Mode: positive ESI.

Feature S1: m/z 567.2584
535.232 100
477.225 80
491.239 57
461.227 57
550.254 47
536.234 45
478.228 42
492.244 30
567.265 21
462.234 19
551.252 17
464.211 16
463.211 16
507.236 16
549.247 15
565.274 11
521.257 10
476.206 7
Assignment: Mass differences fit C2H4O2 to 507.236. Tentative formulas, best first: C27H39N2O11+ (86% of fragment height). Retention time: 388 s.

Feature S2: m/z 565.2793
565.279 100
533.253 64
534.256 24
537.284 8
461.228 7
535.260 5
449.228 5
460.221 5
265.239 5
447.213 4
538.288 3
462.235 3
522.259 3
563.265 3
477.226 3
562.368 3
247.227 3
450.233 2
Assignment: C34H37N4O4+; most likely C34H36N4O4 as [M+H]+. No structure assigned. Likely class: Tetrapyrroles and derivatives. Estimated probability 0.79. Retention time: 435 s.
Peak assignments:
  460.221 C27H30N3O4+
  477.226 C30H29N4O2+ (loss of C4H8O2)
  533.253 C33H33N4O3+ (loss of CH4O)
  537.284 C33H37N4O3+ (loss of CO)
  565.279 precursor
Candidates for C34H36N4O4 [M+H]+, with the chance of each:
  C=Cc1c2[nH]c(c1C)C=C1NC(=C3c4[nH]c(c(C)c4C(=O)C3C(=O)OC)C=c3[nH]c(c(C=O)c3CC)=C2)C(CC)C1C 0.10
  C=Cc1c2[nH]c(c1C)C=C1NC(=C3c4[nH]c(c(C)c4C(=O)C3C=O)C=c3[nH]c(c(C)c3CC)=C2)C(CCC(=O)O)C1C 0.04
  C=Cc1c2[nH]c(c1C)C=C1NC(=C3c4[nH]c(c(C)c4C(=O)C3C(=O)OC)C=c3[nH]c(c(C)c3C)=C2)C(CCC=O)C1C 0.03
  other 0.83

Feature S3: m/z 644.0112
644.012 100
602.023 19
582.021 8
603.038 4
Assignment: Reads as inorganic or metal-containing ion. This scan alone may not settle the call. Estimated probability 0.54. Retention time: 3 s.

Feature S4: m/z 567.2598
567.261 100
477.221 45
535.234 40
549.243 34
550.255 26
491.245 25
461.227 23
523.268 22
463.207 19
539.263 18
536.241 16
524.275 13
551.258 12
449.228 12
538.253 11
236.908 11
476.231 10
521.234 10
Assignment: C33H35N4O5+; most likely C33H34N4O5 as [M+H]+. No structure assigned. This scan alone may not settle the call. Estimated probability 0.76. Retention time: 390 s.
Peak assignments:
  476.231 C31H30N3O2+ (loss of C2H5NO3)
  491.245 C31H31N4O2+ (loss of C2H4O3)
  523.268 C32H35N4O3+ (loss of CO2)
  535.234 C32H31N4O4+ (loss of CH4O)
  539.263 C32H35N4O4+ (loss of CO)
  567.261 precursor

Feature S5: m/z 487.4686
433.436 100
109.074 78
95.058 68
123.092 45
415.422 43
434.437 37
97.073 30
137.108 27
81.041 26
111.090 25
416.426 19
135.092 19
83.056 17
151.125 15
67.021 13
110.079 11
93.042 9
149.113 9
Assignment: No confident match or formula. Retention time: 422 s.

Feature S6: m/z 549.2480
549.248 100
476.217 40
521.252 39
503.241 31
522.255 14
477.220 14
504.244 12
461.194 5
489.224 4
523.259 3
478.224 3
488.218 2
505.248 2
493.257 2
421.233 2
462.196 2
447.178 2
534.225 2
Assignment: Tentative formulas, best first: C27H37N2O10+ (78% of fragment height). The first would be C27H36N2O10 as [M+H]+. Under C27H37N2O10+: fragments: 521.252 C26H37N2O9+, 503.241 C26H35N2O8+, 493.257 C25H37N2O8+, 489.224 C25H33N2O8+, 461.194 C23H29N2O8+, 447.178 C22H27N2O8+, 421.233 C22H33N2O6+. Retention time: 426 s.

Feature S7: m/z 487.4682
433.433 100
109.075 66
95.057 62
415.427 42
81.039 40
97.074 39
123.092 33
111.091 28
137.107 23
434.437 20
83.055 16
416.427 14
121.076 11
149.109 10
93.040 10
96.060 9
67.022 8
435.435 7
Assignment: Mass differences fit 3 H2O to 433.433. Retention time: 420 s.

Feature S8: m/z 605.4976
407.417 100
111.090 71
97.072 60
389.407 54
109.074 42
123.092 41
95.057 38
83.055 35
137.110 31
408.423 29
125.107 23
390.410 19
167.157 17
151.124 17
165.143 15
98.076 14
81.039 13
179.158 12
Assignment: No annotation. Retention time: 416 s.

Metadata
Study organism: Rivulariaceae
Acquired on: maXis
Method: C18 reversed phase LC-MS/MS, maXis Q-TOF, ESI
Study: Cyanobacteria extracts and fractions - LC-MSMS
